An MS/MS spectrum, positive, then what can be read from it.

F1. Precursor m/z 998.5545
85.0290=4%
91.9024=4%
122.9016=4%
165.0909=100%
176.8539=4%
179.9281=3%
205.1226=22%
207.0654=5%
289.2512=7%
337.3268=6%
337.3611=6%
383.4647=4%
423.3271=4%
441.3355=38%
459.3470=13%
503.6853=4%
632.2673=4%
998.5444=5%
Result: Ion formula probably C47H84NO21+. (p = 0.51). Eluted at 5.0 min.
Peak formulas, by exact mass: m/z 165.0909 C10H13O2+; m/z 205.1226 C13H17O2+; m/z 207.0654 C11H11O4+; m/z 423.3271 C29H43O2+; m/z 441.3355 C29H45O3+; m/z 459.3470 C29H47O4+; m/z 998.5444 precursor

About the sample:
Source: Pentas
Instrument: Orbitrap Fusion
Setting: botanical garden, adult live plants
Material: leaf
Title: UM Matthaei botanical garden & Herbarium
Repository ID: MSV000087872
